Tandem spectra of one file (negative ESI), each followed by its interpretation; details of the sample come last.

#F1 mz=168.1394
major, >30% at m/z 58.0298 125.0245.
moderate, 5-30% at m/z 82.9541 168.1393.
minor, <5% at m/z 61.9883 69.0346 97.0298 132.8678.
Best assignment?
Fragments with one fitting formula: 58.0298 C2H4NO-. Energy setting: 27.5.

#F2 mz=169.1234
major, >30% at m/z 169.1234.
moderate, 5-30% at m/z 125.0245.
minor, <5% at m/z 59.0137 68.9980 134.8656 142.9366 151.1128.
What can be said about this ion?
The ion is C10H17O2-. Energy setting: 27.5.

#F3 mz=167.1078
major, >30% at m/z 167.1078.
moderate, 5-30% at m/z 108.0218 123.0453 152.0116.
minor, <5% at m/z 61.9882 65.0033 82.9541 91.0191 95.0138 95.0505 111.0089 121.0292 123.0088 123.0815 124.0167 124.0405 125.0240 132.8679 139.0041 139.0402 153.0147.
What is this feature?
The ion is C10H15O2-. Energy setting: 27.5.

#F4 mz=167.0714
major, >30% at m/z 108.0217 [C6H4O2-•] 111.0816 [C7H11O- loss of C2O2] 123.0453 [C7H7O2- loss of C2H4O] 139.0765 [C8H11O2- loss of CO] 149.0609 [C9H9O2- loss of H2O] 152.0115 167.0713 [precursor].
moderate, 5-30% at m/z 84.0218 95.0138 [C5H3O2- loss of C4H8O] 95.0501 [C6H7O- loss of C3H4O2] 97.0295 [C5H5O2- loss of C4H6O] 109.0658 [C7H9O- loss of C2H2O2] 110.0374 111.0452 [C6H7O2- loss of C3H4O] 112.0167 [C5H4O3-•] 121.0660 [C8H9O- loss of CH2O2] 123.0815 [C8H11O- loss of CO2] 124.0166 [C6H4O3-•].
minor, <5% at m/z 69.0346 [C4H5O- loss of C5H6O2] 83.0503 [C5H7O- loss of C4H4O2] 85.0293 [C4H5O2- loss of C5H6O] 97.0663 [C6H9O- loss of C3H2O2].
Annotation?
The ion is C9H11O3-. Energy setting: 27.5.

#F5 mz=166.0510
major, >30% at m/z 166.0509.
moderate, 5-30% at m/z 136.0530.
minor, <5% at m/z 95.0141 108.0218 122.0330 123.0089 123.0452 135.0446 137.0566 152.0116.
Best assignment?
Likely formula C8H9NO3 ([M-H]-, ion C8H8NO3-). Energy setting: 27.5.

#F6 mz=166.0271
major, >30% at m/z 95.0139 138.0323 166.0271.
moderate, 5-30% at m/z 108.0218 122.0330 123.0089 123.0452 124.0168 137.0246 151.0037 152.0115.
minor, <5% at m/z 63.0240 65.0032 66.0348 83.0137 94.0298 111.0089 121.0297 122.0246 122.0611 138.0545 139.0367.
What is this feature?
Losses from the precursor: CO to 138.0323. Fragments with one fitting formula: 95.0139 C5H3O2-. Energy setting: 27.5.

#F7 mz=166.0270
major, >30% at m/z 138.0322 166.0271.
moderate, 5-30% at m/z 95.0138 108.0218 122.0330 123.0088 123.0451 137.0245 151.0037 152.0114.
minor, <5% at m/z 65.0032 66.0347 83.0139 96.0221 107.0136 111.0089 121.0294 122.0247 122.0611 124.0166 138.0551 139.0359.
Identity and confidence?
Losses from the precursor: CO to 138.0322. Fragments with one fitting formula: 95.0138 C5H3O2-. Energy setting: 27.5.

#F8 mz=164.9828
major, >30% at m/z 65.0033 [C4HO- loss of C3O4] 121.0296.
moderate, 5-30% at m/z 92.9982 96.9931 120.9933 136.9882 164.9830 [precursor].
minor, <5% at m/z 61.9883 66.0066 77.0397 93.0347 108.9933 109.0297 119.0503 122.0331 123.0453 135.0451 137.0244 147.0455 150.0323.
Identity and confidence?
Likely formula C7H2O5 ([M-H]-, ion C7HO5-). Energy setting: 27.5.

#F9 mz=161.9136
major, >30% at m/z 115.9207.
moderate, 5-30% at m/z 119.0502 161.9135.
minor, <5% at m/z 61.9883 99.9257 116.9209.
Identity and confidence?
Likely inorganic or metal-containing ion. Energy setting: 27.5.

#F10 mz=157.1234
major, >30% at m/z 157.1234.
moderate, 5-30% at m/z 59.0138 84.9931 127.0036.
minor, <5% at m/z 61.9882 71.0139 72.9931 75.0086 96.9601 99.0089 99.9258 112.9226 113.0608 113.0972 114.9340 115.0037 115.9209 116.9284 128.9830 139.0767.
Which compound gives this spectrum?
Ion formula probably C9H17O2-. The call may need more than this one scan. Energy setting: 27.5.

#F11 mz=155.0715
major, >30% at m/z 59.0138 [C2H3O2- loss of C6H8O] 107.0503 [C7H7O- loss of CH4O2] 114.0560.
moderate, 5-30% at m/z 58.0061 71.0138 [C3H3O2- loss of C5H8O] 83.0502 [C5H7O- loss of C3H4O2] 84.0214 86.0009 95.0502 [C6H7O- loss of C2H4O2] 97.0658 [C6H9O- loss of C2H2O2] 99.0815 [C6H11O- loss of C2O2] 109.0660 [C7H9O- loss of CH2O2] 111.0451 [C6H7O2- loss of C2H4O] 113.0609 [C6H9O2- loss of C2H2O] 125.0608 [C7H9O2- loss of CH2O] 127.0766 [C7H11O2- loss of CO] 155.0713 [precursor].
minor, <5% at m/z 72.0216 72.9929 83.0138 [C4H3O2- loss of C4H8O] 137.0610 [C8H9O2- loss of H2O] 140.0113.
Which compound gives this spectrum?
The ion is C8H11O3-. Energy setting: 27.5.

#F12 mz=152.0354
major, >30% at m/z 122.0374 152.0352 [precursor].
moderate, 5-30% at m/z 66.0348 [C4H4N- loss of C3H2O3] 108.0218 [C6H4O2-•] 109.0295 [C6H5O2- loss of HNCO].
minor, <5% at m/z 65.0033 68.9981 71.0138 80.9654 81.0344 [C5H5O- loss of C2HNO2] 83.0140 95.0140 108.0455 [C6H6NO- loss of CO2] 109.0659 110.0008 121.0294 123.0400 124.0403 124.0487 125.0243 [C6H5O3- loss of HCN] 137.0193 137.9960.
Which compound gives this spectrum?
The ion is C7H6NO3-. Energy setting: 27.5.

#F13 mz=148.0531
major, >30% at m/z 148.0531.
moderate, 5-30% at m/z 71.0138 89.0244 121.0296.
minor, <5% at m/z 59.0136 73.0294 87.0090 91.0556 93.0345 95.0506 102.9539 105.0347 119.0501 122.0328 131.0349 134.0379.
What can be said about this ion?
Fragments with one fitting formula: 119.0501 C8H7O-, 95.0506 C6H7O-, 93.0345 C6H5O-, 91.0556 C7H7-. Energy setting: 27.5.

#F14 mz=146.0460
major, >30% at m/z 102.0562 [C4H8NO2- loss of CO2] 128.0355 [C5H6NO3- loss of H2O].
moderate, 5-30% at m/z 57.0346 [C3H5O- loss of C2H3NO3] 85.0295 [C4H5O2- loss of CH3NO2] 87.0089 [C3H3O3- loss of C2H5NO] 129.0197 [C5H5O4- loss of NH3] 146.0460 [precursor].
minor, <5% at m/z 59.0138 61.9883 71.0138 74.0248 84.0456 101.0245 [C4H5O3- loss of CH3NO] 103.0403 [C4H7O3- loss of HNCO] 103.0593.
Identity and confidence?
Likely glutamic acid, NC(CCC(=O)O)C(=O)O (C5H9NO4, [M-H]-). Likely class: Carboxylic acids and derivatives. Energy setting: 27.5.
Ranked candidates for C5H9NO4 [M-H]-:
glutamic acid, NC(CCC(=O)O)C(=O)O, p=87%
none of these, p=13%

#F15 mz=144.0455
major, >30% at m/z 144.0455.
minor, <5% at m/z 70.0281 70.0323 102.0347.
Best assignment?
Likely formula C9H7NO ([M-H]-, ion C9H6NO-). Energy setting: 27.5.

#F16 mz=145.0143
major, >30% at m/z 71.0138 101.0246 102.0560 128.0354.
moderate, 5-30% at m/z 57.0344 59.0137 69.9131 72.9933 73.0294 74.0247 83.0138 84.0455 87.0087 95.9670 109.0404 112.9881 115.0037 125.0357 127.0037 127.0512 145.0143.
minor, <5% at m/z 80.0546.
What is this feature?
The ion is C5H5O5-. Energy setting: 27.5.

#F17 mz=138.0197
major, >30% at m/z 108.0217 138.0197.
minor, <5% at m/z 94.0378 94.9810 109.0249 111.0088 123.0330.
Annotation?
Candidate ion formulas, none certain: C6H4NO3- 0.89. Top candidate: [M-H]- of C6H5NO3. Energy setting: 27.5.

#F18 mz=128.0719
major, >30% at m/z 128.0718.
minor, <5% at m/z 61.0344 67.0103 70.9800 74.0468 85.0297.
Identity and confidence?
Likely formula C6H11NO2 ([M-H]-, ion C6H10NO2-). Energy setting: 27.5.

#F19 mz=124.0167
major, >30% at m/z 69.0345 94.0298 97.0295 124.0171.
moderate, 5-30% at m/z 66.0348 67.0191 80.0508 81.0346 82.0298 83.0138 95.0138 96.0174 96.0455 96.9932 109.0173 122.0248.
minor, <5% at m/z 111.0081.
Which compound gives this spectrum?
Fragments with one fitting formula: 95.0138 C5H3O2-, 83.0138 C4H3O2-, 67.0191 C4H3O-. Energy setting: 27.5.

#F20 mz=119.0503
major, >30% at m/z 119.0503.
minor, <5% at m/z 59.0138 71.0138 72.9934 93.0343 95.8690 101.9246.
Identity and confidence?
Likely formula C8H8O ([M-H]-, ion C8H7O-). Energy setting: 27.5.

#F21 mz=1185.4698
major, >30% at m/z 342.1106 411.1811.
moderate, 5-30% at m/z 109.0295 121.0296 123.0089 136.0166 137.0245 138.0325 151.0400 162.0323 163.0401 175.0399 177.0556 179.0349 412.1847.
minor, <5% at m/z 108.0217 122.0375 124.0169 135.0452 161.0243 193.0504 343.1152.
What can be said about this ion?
Fragments with one fitting formula: 151.0400 C8H7O3-, 109.0295 C6H5O2-. Energy setting: 27.5.

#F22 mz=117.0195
major, >30% at m/z 73.0295 [C3H5O2- loss of CO2].
moderate, 5-30% at m/z 99.0088 [C4H3O3- loss of H2O] 117.0195 [precursor].
minor, <5% at m/z 74.0248 74.0329 99.9260.
Which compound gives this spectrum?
Likely Succinic acid, O=C(O)CCC(=O)O (C4H6O4, [M-H]-). Energy setting: 27.5.
Ranked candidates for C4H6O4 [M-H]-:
Succinic acid, O=C(O)CCC(=O)O, p=72%
none of these, p=28%

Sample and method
Organism listed for the study: Zanthoxylum armatum
Acquired on: Q Exactive
Study: Reference metabolome of Zanthoxylum armatum, several tissues, redundant spectra removed
